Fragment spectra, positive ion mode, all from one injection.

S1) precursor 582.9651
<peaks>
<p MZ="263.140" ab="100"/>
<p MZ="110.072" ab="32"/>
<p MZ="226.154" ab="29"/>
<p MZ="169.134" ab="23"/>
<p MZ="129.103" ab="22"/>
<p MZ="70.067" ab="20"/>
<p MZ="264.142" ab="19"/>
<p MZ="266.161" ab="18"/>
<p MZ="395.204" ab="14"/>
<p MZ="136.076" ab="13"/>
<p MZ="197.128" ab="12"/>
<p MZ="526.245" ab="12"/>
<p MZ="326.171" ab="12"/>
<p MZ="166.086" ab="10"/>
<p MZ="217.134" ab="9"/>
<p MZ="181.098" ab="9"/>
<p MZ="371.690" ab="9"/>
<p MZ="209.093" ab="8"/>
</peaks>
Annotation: No annotation. Retention 3.6 min.

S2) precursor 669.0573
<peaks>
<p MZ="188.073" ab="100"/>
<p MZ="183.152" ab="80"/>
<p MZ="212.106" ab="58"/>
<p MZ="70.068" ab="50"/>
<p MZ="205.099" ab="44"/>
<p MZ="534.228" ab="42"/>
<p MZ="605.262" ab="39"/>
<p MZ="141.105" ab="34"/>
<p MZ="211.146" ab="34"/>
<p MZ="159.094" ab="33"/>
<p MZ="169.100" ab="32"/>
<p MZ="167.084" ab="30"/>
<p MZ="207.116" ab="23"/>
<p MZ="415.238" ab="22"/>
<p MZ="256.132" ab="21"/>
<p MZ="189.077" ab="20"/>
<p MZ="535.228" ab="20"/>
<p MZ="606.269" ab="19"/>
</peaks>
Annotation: No annotation. Retention 4.2 min.

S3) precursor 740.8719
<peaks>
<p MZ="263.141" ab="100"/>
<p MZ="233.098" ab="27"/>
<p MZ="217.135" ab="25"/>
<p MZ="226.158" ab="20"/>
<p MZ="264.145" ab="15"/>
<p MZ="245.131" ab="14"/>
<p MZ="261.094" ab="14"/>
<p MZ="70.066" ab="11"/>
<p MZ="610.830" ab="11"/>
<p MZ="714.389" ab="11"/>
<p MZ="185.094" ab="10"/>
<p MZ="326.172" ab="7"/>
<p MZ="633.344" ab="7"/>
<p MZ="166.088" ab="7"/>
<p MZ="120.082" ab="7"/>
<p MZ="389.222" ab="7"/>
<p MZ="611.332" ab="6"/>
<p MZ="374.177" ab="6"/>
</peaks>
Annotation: Fragments with one fitting formula: 166.088 C9H12NO2+, 120.082 C8H10N+, 70.066 C4H8N+. Retention 4.0 min.

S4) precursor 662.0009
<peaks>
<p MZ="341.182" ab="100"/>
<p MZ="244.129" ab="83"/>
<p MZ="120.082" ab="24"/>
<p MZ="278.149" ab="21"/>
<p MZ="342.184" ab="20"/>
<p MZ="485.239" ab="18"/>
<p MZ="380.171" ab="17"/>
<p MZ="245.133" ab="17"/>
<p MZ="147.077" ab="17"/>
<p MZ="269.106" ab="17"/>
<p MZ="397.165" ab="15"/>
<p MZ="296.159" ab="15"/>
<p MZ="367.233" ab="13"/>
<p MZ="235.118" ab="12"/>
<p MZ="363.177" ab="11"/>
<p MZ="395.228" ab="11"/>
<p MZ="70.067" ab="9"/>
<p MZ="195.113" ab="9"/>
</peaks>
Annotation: Fragments with one fitting formula: 147.077 C5H11N2O3+, 120.082 C8H10N+. Retention 3.6 min.

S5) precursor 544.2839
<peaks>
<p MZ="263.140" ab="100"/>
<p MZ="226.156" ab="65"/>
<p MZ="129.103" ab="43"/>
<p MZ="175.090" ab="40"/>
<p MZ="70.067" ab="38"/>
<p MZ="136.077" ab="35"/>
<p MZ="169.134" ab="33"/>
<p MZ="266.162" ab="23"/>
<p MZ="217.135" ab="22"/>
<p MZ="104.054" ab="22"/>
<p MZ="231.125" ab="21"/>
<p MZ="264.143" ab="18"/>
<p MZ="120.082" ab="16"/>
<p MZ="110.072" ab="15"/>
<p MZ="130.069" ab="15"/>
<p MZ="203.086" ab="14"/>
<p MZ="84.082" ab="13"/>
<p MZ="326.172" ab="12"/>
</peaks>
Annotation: Fragments with one fitting formula: 136.077 C8H10NO+, 120.082 C8H10N+, 84.082 C5H10N+. Retention 3.5 min.

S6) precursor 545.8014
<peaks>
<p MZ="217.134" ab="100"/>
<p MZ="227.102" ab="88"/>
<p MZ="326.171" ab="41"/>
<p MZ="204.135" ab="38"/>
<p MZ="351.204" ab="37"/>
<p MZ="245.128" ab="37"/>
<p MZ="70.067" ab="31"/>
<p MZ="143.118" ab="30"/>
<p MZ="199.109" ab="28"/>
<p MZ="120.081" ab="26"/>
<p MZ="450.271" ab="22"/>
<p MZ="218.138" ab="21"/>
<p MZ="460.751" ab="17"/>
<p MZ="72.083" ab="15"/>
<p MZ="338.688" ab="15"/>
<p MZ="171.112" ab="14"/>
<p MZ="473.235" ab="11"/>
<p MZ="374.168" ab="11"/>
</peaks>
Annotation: Fragments with one fitting formula: 120.081 C8H10N+. Retention 3.8 min.

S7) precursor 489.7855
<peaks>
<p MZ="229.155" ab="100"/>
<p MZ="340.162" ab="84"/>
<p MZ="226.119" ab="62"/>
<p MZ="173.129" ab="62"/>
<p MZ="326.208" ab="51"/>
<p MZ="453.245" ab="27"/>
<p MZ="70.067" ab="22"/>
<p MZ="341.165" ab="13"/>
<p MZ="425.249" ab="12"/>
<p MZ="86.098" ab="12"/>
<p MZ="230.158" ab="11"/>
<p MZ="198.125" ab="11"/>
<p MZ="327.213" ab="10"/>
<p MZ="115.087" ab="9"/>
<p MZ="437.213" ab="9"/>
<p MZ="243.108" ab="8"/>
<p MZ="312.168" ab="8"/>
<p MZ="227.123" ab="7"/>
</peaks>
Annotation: Fragments with one fitting formula: 115.087 C5H11N2O+, 86.098 C5H12N+. Retention 3.8 min.

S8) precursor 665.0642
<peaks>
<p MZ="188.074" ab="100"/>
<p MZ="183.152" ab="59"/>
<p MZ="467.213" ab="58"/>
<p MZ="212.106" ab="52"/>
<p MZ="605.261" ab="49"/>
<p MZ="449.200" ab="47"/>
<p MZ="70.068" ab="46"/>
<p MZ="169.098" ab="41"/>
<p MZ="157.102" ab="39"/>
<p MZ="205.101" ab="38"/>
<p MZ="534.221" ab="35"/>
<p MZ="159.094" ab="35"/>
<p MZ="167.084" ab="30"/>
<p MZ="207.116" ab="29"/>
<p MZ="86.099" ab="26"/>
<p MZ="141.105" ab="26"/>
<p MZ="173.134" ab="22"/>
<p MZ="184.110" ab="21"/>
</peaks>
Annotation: Fragments with one fitting formula: 173.134 C13H17+, 157.102 C12H13+. Retention 4.2 min.

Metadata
Source given for the study: food metagenome
Acquired on: maXis
Preparation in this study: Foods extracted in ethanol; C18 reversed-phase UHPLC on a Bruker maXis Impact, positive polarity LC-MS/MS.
This injection: dose: 10x dilution; extract: ethanol; method: C18 RP-UHPLC, positive mode, maXis Impact; material: food
Data set: FOOD Project - Plate 1
MassIVE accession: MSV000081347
